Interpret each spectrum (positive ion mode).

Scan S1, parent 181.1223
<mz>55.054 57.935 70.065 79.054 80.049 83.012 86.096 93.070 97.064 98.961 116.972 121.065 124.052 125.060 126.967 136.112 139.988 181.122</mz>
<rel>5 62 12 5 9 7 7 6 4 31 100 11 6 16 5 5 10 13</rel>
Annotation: Mass differences fit C4H8 to 125.060. Low-mass fragments fit 125.060 C7H9O2+, 121.065 C8H9O+, 93.070 C7H9+, 86.096 C5H12N+, 83.012 C4H3O2+, 79.054 C6H7+. Retention 7.2 min.

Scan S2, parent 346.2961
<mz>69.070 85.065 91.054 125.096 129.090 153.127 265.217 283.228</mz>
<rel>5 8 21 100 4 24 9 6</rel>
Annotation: Ranked ion formulas (unconfirmed): C19H40NO4+ (78% of fragment height). Under C19H40NO4+: peaks explained: 265.217 C17H29O2+, 153.127 C10H17O+, 129.090 C7H13O2+, 125.096 C8H13O+, 91.054 C7H7+, 85.065 C5H9O+, 69.070 C5H9+. Retention 7.3 min.

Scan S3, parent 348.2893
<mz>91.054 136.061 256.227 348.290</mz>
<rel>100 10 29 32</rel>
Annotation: Ion C22H38NO2+, likely [M]+ of C22H38NO2; structure open. Retention 7.5 min.
Assigned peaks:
91.054: C7H7+
256.227: C15H30NO2+ (C7H8 lost)
348.290: C22H38NO2+ (precursor)
Possible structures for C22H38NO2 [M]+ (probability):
C[N+](C)(CCCCCCCCCCCCC(=O)O)Cc1ccccc1 (in silico) 0.14
none of these 0.86

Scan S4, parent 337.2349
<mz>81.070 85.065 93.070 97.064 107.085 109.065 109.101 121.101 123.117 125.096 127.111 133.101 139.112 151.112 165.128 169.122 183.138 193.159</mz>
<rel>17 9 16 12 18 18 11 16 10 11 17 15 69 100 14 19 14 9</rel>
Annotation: Best ion formula, uncertain: C18H34NaO4+. The call may need more than this one scan. Retention 7.6 min.
Assigned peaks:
81.070: C6H9+
85.065: C5H9O+
93.070: C7H9+
97.064: C6H9O+
107.085: C8H11+
109.065: C7H9O+
109.101: C8H13+
121.101: C9H13+
123.117: C9H15+
125.096: C8H13O+
127.111: C8H15O+
133.101: C10H13+
139.112: C9H15O+
151.112: C10H15O+
165.128: C11H17O+
169.122: C10H17O2+
183.138: C11H19O2+
193.159: C13H21O+

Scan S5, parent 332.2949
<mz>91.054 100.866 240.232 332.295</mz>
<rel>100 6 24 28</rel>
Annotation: Ion C22H38NO+, likely [M+H]+ of C22H37NO; structure open. Retention 7.8 min.
Assigned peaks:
91.054: C7H7+
240.232: C15H30NO+ (C7H8 lost)
332.295: C22H38NO+ (precursor)
Possible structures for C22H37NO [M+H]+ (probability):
N-Benzylpentadecanamide, CCCCCCCCCCCCCCC(=O)NCc1ccccc1 0.15
CC(C)CCC1(CCNCc2ccccc2)CCOC(C(C)C)C1 0.03
none of these 0.82

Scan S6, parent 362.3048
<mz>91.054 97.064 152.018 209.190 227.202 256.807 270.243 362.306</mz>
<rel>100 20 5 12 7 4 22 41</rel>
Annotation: Ion C23H40NO2+, likely [M]+ of C23H40NO2; structure open. Likely class: Benzene and substituted derivatives. Retention 8.0 min.
Assigned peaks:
91.054: C7H7+
97.064: C6H9O+
209.190: C14H25O+
270.243: C16H32NO2+ (C7H8 lost)
362.306: C23H40NO2+ (precursor)

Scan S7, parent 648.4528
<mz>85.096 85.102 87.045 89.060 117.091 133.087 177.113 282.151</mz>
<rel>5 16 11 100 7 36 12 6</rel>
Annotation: Ion C30H66NO13+, likely [M+NH4]+ of C30H62O13; structure open. Likely class: Organooxygen compounds. Retention 8.3 min.
Assigned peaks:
85.102: C6H13+
87.045: C4H7O2+
89.060: C4H9O2+
117.091: C6H13O2+
177.113: C8H17O4+
Possible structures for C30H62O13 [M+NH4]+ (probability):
CC(CO)OCC(C)OCC(C)OCC(C)OCC(C)OCC(C)OCCOCCOCCOCCOCCOCCO (in silico) 0.10
CCCCCCOCCOCCOCCOCCOCCOCCOCCOCCOCCOCCOCCOCCO 0.03
none of these 0.87

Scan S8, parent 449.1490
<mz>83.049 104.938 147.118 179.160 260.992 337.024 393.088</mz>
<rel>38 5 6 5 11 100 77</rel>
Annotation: Best ion formula, uncertain: C19H31O8P2+. Retention 8.6 min.

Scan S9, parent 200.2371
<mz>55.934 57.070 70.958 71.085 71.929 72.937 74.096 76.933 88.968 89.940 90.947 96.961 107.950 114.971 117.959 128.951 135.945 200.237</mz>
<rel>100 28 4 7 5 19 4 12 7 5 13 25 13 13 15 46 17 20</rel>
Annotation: Likely inorganic or metal-containing ion. Retention 8.6 min.

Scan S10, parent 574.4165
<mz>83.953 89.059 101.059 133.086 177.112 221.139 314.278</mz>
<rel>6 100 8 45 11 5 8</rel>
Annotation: [M+NH4]+ of C27H56O11; best candidate, uncertain: CCCCCCCOCCOCCOCCOCCOCCOCCOCCOCCOCCOCCO. Likely class: Organooxygen compounds. Retention 9.0 min.
Assigned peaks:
89.059: C4H9O2+
101.059: C5H9O2+
133.086: C6H13O3+
177.112: C8H17O4+
221.139: C10H21O5+
Possible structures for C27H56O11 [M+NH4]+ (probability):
CCCCCCCOCCOCCOCCOCCOCCOCCOCCOCCOCCOCCO 0.51
none of these 0.49

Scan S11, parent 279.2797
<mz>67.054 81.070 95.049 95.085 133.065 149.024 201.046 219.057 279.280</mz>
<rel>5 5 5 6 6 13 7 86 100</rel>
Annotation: Low-mass fragments fit 95.085 C7H11+, 81.070 C6H9+, 67.054 C5H7+. Retention 9.1 min.

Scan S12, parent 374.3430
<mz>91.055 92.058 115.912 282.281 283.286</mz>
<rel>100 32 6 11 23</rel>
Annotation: Ion C25H44NO+, likely [M+H]+ of C25H43NO; structure open. Retention 9.1 min.
Assigned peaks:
91.055: C7H7+
Possible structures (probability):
n-benzyloctadecanamide, CCCCCCCCCCCCCCCCCC(=O)NCc1ccccc1 as [M+H]+ 0.48
benzyl-hexadecanoyl-dimethylazanium, CCCCCCCCCCCCCCCC(=O)[N+](C)(C)Cc1ccccc1 as [M]+ 0.05
CC(=O)CCCCCCCCCCCCCC[N+](C)(C)Cc1ccccc1 as [M]+ (in silico) 0.04
none of these 0.43

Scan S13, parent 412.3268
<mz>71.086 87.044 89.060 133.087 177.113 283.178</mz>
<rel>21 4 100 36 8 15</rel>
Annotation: Low-mass fragments fit 89.060 C4H9O2+, 71.086 C5H11+. Often a marker: 89.060 (polyethylene glycol unit); isomers are possible. Retention 9.3 min.

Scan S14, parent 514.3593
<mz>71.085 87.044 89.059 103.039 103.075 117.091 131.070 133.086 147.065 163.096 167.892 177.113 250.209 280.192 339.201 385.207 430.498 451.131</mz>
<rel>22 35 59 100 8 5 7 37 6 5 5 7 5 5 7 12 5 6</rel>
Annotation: [M+NH4]+ of C24H48O10; best candidate, uncertain: CCCCCCCCOCCOCCOCCOCCOCCOCCOCCOCC(=O)O. Likely class: Carboxylic acids and derivatives. Retention 9.4 min.
Assigned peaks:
71.085: C5H11+
87.044: C4H7O2+
89.059: C4H9O2+
103.039: C4H7O3+
103.075: C5H11O2+
117.091: C6H13O2+
131.070: C6H11O3+
133.086: C6H13O3+
147.065: C6H11O4+
163.096: C7H15O4+
339.201: C15H31O8+
385.207: C16H33O10+
Possible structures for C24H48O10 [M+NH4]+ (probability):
CCCCCCCCOCCOCCOCCOCCOCCOCCOCCOCC(=O)O 0.52
none of these 0.48

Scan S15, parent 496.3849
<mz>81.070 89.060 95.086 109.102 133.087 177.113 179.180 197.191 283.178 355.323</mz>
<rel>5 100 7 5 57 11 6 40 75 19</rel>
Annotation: Best ion formula, uncertain: C25H54NO8+. Another ion of the same compound would help confirm this. Retention 9.6 min.
Assigned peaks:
81.070: C6H9+
89.060: C4H9O2+
95.086: C7H11+
109.102: C8H13+
133.087: C6H13O3+
179.180: C13H23+

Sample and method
Organism: Amycolatopsis japonicum
Instrument: Orbitrap ID-X
Study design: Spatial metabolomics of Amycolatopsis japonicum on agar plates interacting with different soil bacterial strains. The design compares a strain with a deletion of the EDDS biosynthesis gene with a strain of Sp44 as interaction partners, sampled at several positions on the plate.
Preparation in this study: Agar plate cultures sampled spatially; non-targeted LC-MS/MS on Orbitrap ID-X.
Setting: agar plate
Dataset: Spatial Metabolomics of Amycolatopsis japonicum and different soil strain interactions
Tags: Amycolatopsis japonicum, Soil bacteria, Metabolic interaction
